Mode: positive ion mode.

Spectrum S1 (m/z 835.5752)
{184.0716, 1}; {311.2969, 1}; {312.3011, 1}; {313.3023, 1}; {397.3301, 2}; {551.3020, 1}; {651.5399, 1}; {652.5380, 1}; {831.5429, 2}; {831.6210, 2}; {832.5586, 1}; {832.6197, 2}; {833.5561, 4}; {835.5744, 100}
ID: Tentative composition C42H84NaO14+. This ion alone may not settle the call. RT = 7.8 min

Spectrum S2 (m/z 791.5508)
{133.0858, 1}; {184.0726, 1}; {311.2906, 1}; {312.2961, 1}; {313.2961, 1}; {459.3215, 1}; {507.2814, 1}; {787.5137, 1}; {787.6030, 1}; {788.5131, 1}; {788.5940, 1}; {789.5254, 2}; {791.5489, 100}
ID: Tentative composition C41H80N2O10P+. A better scan would help confirm this. RT = 7.8 min

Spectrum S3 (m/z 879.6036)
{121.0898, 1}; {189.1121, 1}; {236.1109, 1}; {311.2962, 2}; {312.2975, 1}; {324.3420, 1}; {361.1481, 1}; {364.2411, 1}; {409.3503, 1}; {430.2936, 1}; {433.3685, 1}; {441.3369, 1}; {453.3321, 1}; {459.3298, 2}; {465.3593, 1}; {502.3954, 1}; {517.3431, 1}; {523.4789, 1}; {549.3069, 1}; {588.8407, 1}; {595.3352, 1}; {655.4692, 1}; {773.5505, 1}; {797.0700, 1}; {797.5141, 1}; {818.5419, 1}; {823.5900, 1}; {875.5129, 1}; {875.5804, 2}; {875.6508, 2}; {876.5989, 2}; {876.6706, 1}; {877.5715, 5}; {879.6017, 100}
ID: Tentative composition C44H88NaO15+. This ion alone may not settle the call. RT = 7.8 min

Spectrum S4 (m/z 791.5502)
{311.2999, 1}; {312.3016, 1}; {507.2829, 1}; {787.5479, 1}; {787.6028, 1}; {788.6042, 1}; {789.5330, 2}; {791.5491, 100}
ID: Tentative composition C41H80N2O10P+. A better scan would help confirm this. RT = 7.8 min

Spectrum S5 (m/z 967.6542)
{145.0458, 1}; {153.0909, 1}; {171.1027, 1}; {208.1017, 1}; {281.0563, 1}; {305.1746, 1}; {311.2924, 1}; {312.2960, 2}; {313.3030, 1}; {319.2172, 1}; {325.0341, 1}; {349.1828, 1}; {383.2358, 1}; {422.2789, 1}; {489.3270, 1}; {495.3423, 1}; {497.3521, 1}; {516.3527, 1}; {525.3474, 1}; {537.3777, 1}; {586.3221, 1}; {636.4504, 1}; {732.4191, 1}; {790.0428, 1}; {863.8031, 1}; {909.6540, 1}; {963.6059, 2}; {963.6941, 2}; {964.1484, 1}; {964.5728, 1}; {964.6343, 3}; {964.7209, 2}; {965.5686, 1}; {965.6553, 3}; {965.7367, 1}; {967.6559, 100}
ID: Tentative composition C48H96NaO17+. This ion alone may not settle the call. RT = 7.8 min

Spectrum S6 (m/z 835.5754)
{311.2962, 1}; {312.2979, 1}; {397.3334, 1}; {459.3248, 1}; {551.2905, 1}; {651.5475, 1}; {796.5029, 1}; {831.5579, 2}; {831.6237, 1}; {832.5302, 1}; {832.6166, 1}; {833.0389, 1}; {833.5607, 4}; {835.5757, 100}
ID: Tentative composition C42H84NaO14+. This ion alone may not settle the call. RT = 7.8 min

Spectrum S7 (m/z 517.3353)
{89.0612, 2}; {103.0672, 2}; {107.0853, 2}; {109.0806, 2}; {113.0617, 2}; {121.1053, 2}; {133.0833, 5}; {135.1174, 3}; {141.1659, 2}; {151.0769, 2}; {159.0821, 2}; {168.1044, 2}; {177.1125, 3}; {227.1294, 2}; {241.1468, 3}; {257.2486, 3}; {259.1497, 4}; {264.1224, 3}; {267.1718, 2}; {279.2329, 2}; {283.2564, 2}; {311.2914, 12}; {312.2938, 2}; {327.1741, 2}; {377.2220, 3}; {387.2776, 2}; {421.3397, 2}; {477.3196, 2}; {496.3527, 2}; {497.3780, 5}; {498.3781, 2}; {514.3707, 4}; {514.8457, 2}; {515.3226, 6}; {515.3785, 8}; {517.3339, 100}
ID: Tentative composition C27H49O9+. A better scan would help confirm this. RT = 7.8 min

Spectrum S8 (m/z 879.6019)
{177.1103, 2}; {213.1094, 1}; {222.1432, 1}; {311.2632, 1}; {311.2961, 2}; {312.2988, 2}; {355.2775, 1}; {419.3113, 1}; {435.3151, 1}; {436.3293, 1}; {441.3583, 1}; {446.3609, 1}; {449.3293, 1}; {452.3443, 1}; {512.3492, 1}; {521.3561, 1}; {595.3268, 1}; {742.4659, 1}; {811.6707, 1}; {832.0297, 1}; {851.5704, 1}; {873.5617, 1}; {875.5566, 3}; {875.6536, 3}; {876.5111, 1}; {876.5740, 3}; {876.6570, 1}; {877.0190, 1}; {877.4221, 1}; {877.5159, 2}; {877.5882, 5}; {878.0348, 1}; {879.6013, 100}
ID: Tentative composition C44H88NaO15+. This ion alone may not settle the call. RT = 7.8 min
